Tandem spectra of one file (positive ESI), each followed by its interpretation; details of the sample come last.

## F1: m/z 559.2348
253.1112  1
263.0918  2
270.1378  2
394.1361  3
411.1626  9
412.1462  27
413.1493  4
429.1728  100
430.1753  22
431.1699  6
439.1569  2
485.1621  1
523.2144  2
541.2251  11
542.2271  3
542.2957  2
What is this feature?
Ion formula probably C23H39N6O6S2+. Estimated probability 0.65. RT = 2.7 min.
Assigned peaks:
- 541.2251: C23H37N6O5S2+
- 431.1699: C16H27N6O6S+
- 429.1728: C17H29N6O3S2+
- 412.1462: C17H26N5O3S2+
Possible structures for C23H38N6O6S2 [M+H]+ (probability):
- CC(=C(CCO)SSCCNC(=O)CCNC(=O)C(O)C(C)(C)CO)N(C=O)Cc1cnc(C)nc1N (in silico) 14%
- not listed 86%

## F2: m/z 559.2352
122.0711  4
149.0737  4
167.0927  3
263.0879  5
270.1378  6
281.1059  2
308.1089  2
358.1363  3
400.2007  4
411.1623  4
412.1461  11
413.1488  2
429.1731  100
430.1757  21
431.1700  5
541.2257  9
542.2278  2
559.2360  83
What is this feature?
Ion formula probably C23H39N6O6S2+. Estimated probability 0.65. RT = 2.8 min.
Assigned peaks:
- 559.2360: precursor
- 541.2257: C23H37N6O5S2+
- 431.1700: C16H27N6O6S+
- 429.1731: C17H29N6O3S2+
- 412.1461: C17H26N5O3S2+
- 122.0711: C6H8N3+
Possible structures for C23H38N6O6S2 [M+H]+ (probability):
- CC(=C(CCO)SSCCNC(=O)CCNC(=O)C(O)C(C)(C)CO)N(C=O)Cc1cnc(C)nc1N (in silico) 14%
- not listed 86%

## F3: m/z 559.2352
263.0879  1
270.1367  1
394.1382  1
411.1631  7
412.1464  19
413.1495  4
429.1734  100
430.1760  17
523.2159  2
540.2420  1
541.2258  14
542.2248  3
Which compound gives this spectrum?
Ion formula probably C23H39N6O6S2+. Class: Organooxygen compounds. Estimated probability 0.65. RT = 2.8 min.
Assigned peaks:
- 541.2258: C23H37N6O5S2+
- 412.1464: C17H26N5O3S2+
Possible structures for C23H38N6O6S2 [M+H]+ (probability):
- CC(=C(CCO)SSCCNC(=O)CCNC(=O)C(O)C(C)(C)CO)N(C=O)Cc1cnc(C)nc1N (in silico) 14%
- not listed 86%

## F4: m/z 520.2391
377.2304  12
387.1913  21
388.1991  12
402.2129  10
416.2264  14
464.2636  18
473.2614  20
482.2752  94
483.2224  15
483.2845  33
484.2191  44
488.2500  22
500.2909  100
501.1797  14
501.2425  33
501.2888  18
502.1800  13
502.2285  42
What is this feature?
Mass differences fit H2O to 502.2285, 2 H2O to 484.2191. RT = 2.7 min

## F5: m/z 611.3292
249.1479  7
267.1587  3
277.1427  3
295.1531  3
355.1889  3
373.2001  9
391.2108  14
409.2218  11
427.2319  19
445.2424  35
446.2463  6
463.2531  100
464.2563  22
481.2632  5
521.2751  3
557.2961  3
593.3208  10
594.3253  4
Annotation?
Candidate ion formulas, none certain: C32H48N2NaO8+ (97% of fragment height). RT = 2.8 min

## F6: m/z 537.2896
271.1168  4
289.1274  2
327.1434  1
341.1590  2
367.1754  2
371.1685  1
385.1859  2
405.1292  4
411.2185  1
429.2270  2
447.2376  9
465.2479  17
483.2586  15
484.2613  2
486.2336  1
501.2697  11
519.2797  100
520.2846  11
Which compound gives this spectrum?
Mass differences fit H2O to 519.2797, 2 H2O to 501.2697, 3 H2O to 483.2586. RT = 2.6 min

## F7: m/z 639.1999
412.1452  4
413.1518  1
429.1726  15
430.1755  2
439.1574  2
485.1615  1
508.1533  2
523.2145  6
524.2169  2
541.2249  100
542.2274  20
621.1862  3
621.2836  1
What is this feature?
Candidate ion formulas, none certain: C21H40N2O18P+ (97% of fragment height). Top candidate: [M+H]+ of C21H39N2O18P. Assuming C21H40N2O18P+: peaks explained: 541.2249 C21H37N2O14+, 523.2145 C19H40O14P+, 412.1452 C15H26NO12+. RT = 2.7 min

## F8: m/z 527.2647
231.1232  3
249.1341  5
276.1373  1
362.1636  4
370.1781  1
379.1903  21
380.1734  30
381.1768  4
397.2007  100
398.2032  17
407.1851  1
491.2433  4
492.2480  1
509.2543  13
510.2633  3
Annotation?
Mass differences fit H2O to 509.2543. RT = 2.7 min

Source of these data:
Organism or sample type: Ostreopsis
Instrument: LTQ Orbitrap Elite
Material: culture supernatant
Extract: PPL solid phase extraction at pH 8
Method: HCD 25 fragmentation
Title: Non-targted LC-MS/MS of Ostreopsis exometabolome from culture PPL extracts and PLTX standard
Keywords: Ostreopsis, DOM, exometabolome
Accession: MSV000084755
